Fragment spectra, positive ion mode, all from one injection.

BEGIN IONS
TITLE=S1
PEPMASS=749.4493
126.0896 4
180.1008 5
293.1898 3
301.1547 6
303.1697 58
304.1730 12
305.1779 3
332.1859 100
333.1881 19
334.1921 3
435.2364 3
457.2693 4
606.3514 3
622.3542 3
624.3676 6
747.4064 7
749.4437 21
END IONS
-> Formula candidates: C40H66N2O9P+ (92% of fragment height). Retention 343 s.

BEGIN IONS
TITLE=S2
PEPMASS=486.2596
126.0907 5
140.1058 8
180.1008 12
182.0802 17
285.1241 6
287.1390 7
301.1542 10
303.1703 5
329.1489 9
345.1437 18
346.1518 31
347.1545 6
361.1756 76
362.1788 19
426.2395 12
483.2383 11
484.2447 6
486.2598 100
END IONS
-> Ion C26H36N3O6+, likely [M+H]+ of C26H35N3O6; structure open. (p = 0.76). Retention 317 s.
Peaks:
486.2598 = C26H36N3O6+ precursor
301.1542 = C17H21N2O3+
287.1390 = C16H19N2O3+
182.0802 = C9H12NO3+
180.1008 = C10H14NO2+
140.1058 = C8H14NO+
126.0907 = C7H12NO+

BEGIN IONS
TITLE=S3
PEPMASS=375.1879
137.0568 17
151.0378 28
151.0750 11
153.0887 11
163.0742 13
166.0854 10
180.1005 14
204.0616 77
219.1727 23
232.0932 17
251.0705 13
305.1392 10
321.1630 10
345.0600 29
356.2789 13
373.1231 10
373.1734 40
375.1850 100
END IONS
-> Unknown. Retention 274 s.

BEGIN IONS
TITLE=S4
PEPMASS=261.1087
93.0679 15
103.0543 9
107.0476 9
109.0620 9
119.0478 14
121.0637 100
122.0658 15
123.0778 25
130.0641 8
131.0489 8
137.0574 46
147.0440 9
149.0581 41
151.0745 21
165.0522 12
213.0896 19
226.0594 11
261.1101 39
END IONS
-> Best ion formula, uncertain: C13H18NaO4+. This scan alone may not settle the call. (p = 0.71). Retention 312 s.
Peaks:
261.1101 = C13H18NaO4+ precursor
151.0745 = C9H11O2+
149.0581 = C9H9O2+
147.0440 = C9H7O2+
131.0489 = C9H7O+
121.0637 = C8H9O+
119.0478 = C8H7O+
109.0620 = C5H10NaO+
107.0476 = C7H7O+
103.0543 = C8H7+

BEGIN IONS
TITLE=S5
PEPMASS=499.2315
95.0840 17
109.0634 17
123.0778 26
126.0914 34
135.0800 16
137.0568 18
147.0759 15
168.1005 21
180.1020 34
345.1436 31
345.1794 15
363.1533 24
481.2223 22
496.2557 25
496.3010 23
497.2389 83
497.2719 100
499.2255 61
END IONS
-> The ion is C26H36NaO8+. Another ion of the same compound would help confirm this. Retention 293 s.

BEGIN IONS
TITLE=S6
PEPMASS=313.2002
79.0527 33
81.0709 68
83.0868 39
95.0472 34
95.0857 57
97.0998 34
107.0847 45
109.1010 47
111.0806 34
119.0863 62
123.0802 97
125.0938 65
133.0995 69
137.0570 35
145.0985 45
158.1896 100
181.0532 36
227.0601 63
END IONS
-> Best ion formula, uncertain: C17H29O5+. Retention 351 s.

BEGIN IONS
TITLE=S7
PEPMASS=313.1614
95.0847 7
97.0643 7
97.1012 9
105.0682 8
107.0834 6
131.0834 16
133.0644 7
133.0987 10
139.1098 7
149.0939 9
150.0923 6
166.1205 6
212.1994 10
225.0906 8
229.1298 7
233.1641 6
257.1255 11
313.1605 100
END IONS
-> Neutral losses: C6H12O6 to 133.0987. Fragments with one fitting formula: 97.1012 C7H13+, 95.0847 C7H11+. Retention 304 s.

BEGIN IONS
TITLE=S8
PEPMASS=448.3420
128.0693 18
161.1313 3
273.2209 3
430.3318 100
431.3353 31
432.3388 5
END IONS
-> The ion is C27H46NO4+. Retention 282 s.

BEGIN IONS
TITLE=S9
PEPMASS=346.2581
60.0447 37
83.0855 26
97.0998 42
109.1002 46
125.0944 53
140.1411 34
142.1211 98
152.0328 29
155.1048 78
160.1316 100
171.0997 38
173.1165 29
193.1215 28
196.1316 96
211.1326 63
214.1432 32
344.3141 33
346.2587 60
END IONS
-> Ion C18H36NO5+, likely [M+H]+ of C18H35NO5; structure open. (p = 0.81). Retention 275 s.
Peaks:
346.2587 = C18H36NO5+ precursor
214.1432 = C11H20NO3+
173.1165 = C9H17O3+
171.0997 = C9H15O3+
160.1316 = C8H18NO2+
155.1048 = C9H15O2+
142.1211 = C8H16NO+
140.1411 = C9H18N+
125.0944 = C8H13O+
109.1002 = C8H13+
97.0998 = C7H13+
83.0855 = C6H11+
60.0447 = C2H6NO+

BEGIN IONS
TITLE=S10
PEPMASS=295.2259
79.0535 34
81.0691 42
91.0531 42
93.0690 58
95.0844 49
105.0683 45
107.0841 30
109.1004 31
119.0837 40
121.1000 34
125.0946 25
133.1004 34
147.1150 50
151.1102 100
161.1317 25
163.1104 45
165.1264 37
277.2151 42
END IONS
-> A weak lead: FA 18:3;O, C18H30O3, [M+H]+. (p = 0.69). Retention 314 s.
Peaks:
277.2151 = C18H29O2+
165.1264 = C11H17O+
163.1104 = C11H15O+
161.1317 = C12H17+
151.1102 = C10H15O+
147.1150 = C11H15+
133.1004 = C10H13+
125.0946 = C8H13O+
121.1000 = C9H13+
119.0837 = C9H11+
109.1004 = C8H13+
107.0841 = C8H11+
105.0683 = C8H9+
95.0844 = C7H11+
93.0690 = C7H9+
91.0531 = C7H7+
81.0691 = C6H9+
79.0535 = C6H7+

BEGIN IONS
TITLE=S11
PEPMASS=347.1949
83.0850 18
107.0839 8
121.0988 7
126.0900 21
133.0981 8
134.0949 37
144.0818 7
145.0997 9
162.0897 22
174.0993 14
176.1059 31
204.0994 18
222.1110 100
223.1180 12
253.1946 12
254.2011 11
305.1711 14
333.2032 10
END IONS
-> Fragments with one fitting formula: 83.0850 C6H11+. Formula candidates: C19H27N2O4+ (77% of fragment height). Retention 287 s.

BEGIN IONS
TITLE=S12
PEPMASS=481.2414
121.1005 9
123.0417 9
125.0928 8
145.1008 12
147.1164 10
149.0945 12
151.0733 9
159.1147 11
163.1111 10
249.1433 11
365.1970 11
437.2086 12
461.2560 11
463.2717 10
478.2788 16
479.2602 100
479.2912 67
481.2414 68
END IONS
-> Fragments with one fitting formula: 147.1164 C11H15+, 145.1008 C11H13+, 121.1005 C9H13+. Retention 351 s.

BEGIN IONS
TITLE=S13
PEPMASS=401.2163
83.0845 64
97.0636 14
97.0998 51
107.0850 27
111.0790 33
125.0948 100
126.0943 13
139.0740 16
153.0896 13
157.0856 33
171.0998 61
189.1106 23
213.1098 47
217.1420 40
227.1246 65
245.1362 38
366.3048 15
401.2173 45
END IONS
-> Best ion formula, uncertain: C20H33O8+. (p = 0.78). Retention 311 s.
Peaks:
401.2173 = C20H33O8+ precursor
245.1362 = C12H21O5+
227.1246 = C12H19O4+
217.1420 = C11H21O4+
213.1098 = C11H17O4+
189.1106 = C9H17O4+
171.0998 = C9H15O3+
157.0856 = C8H13O3+
153.0896 = C9H13O2+
139.0740 = C8H11O2+
125.0948 = C8H13O+
111.0790 = C7H11O+
107.0850 = C8H11+
97.0998 = C7H13+
97.0636 = C6H9O+
83.0845 = C6H11+

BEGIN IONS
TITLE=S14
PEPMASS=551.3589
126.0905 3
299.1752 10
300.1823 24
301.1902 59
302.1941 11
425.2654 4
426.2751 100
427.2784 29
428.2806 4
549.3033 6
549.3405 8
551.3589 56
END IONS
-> Best ion formula, uncertain: C32H47N4O4+. (p = 0.50). Retention 310 s.
Peaks:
551.3589 = C32H47N4O4+ precursor
425.2654 = C27H37O4+

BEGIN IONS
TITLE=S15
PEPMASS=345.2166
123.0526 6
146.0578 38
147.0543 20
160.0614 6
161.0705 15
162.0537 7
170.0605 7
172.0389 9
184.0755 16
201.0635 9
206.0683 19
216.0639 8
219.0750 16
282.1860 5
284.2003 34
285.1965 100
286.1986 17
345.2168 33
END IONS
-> Ion C20H29N2O3+, likely [M+H]+ of C20H28N2O3; structure open. (p = 0.85). Retention 354 s.
Peaks:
345.2168 = C20H29N2O3+ precursor
284.2003 = C19H26NO+
219.0750 = C11H11N2O3+
216.0639 = C12H10NO3+
201.0635 = C11H9N2O2+
184.0755 = C12H10NO+
172.0389 = C10H6NO2+
162.0537 = C9H8NO2+
161.0705 = C9H9N2O+
147.0543 = C8H7N2O+
146.0578 = C9H8NO+
123.0526 = C6H7N2O+

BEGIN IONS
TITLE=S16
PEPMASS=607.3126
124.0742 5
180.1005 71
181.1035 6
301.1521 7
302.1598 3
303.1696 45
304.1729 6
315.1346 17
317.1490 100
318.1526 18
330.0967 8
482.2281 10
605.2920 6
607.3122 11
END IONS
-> Ion C33H43N4O7+, likely [M+H]+ of C33H42N4O7; structure open. (p = 0.83). Retention 292 s.
Peaks:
607.3122 = C33H43N4O7+ precursor
315.1346 = C22H19O2+
301.1521 = C17H21N2O3+
180.1005 = C10H14NO2+
124.0742 = C7H10NO+

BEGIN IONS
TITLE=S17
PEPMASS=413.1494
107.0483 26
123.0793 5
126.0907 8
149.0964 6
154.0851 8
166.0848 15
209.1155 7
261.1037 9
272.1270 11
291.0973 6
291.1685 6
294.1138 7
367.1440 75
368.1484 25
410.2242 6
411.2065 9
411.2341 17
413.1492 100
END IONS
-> Neutral losses: C2H8NO4P to 272.1270. Formula candidates: C22H25N2O4S+ (78% of fragment height). Retention 276 s.

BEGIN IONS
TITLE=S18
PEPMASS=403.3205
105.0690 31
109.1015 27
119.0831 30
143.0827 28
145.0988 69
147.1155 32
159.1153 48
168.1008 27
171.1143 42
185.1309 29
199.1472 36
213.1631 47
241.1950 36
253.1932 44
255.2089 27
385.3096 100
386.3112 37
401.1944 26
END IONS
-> Ion C26H43O3+, likely [M+H-2H2O]+ of C26H46O5; structure open. (p = 0.78). Retention 340 s.
Peaks:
385.3096 = C26H41O2+
255.2089 = C19H27+
241.1950 = C18H25+
213.1631 = C16H21+
199.1472 = C15H19+
185.1309 = C14H17+
171.1143 = C13H15+
159.1153 = C12H15+
147.1155 = C11H15+
145.0988 = C11H13+
143.0827 = C11H11+
119.0831 = C9H11+
109.1015 = C8H13+
105.0690 = C8H9+
Candidates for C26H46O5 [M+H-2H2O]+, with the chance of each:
CC(CCC(O)CCO)C1CCC2C3C(O)CC4CC(O)CCC4(C)C3CC(O)C12C (0.07)
CC(O)C(O)CCC(C)C1CCC2C3C(O)CC4CC(O)CCC4(C)C3CC(O)C12C (0.05)
CC(CC(O)CCCO)C1CCC2C3C(O)CC4CC(O)CCC4(C)C3CC(O)C12C (0.04)
other (0.84)

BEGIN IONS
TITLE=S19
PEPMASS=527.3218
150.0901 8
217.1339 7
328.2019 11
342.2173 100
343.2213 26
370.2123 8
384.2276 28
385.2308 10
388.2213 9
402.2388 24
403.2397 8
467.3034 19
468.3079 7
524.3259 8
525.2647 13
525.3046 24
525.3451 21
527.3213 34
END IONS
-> Best ion formula, uncertain: C29H43N4O5+. (p = 0.72). Retention 331 s.
Peaks:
527.3213 = C29H43N4O5+ precursor
342.2173 = C20H28N3O2+
328.2019 = C19H26N3O2+
150.0901 = C9H12NO+

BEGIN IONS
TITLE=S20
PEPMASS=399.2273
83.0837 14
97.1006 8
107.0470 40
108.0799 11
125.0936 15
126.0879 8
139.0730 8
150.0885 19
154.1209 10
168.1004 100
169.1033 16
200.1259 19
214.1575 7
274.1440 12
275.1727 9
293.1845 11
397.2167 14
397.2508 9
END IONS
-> Fragments with one fitting formula: 108.0799 C7H10N+, 97.1006 C7H13+, 83.0837 C6H11+. Retention 308 s.

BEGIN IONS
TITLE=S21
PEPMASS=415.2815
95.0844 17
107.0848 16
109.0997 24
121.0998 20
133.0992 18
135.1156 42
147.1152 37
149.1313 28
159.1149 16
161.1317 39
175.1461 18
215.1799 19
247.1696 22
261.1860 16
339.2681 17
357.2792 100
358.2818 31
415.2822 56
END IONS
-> The ion is C24H40NaO4+. (p = 1.00). Retention 369 s.
Peaks:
339.2681 = C24H35O+
175.1461 = C13H19+
161.1317 = C12H17+
159.1149 = C12H15+
149.1313 = C11H17+
147.1152 = C11H15+
135.1156 = C10H15+
133.0992 = C10H13+
121.0998 = C9H13+
109.0997 = C8H13+
107.0848 = C8H11+
95.0844 = C7H11+

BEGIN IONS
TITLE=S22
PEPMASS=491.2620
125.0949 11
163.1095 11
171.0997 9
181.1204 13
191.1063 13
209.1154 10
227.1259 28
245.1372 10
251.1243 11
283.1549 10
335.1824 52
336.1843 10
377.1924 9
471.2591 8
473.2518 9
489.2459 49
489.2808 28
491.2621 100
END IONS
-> Formula candidates: C26H34F3N4O2+ (89% of fragment height). Retention 331 s.

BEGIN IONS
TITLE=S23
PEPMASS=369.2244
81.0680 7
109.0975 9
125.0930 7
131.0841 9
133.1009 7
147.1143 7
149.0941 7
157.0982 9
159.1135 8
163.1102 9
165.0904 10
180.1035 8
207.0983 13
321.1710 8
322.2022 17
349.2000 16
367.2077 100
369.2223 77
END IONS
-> Best ion formula, uncertain: C18H34NaO6+. Another ion of the same compound would help confirm this. Retention 307 s.

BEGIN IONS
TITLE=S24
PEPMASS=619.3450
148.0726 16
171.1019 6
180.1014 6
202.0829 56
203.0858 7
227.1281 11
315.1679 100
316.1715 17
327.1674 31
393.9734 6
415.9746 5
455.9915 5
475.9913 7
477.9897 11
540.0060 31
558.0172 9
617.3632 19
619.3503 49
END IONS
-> Tentatively Stercobilinogen, CCC1C(=O)NC(Cc2[nH]c(Cc3[nH]c(CC4NC(=O)C(C)C4CC)c(C)c3CCC(=O)O)c(CCC(=O)O)c2C)C1C (C33H48N4O6, [M+Na]+). (p = 0.70). Retention 357 s.
Peaks:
227.1281 = C13H15N4+
180.1014 = C10H14NO2+
148.0726 = C7H11NNaO+
Candidates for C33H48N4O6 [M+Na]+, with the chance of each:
Stercobilinogen, CCC1C(=O)NC(Cc2[nH]c(Cc3[nH]c(CC4NC(=O)C(C)C4CC)c(C)c3CCC(=O)O)c(CCC(=O)O)c2C)C1C (0.70)
other (0.30)

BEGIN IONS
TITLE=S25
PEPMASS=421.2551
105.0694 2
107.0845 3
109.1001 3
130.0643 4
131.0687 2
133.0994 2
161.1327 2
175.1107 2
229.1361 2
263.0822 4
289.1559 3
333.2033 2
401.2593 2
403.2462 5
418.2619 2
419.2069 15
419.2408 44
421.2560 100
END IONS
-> The ion is C22H38NaO6+. This scan alone may not settle the call. Retention 360 s.

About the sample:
Source: Homo sapiens
Instrument: maXis
Study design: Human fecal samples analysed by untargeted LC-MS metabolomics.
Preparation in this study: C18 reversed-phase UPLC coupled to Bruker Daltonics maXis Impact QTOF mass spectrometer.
Sample: method: C18 reversed-phase UPLC, Bruker maXis Impact QTOF; material: feces
Study: ONR - Human- QTOF
Repository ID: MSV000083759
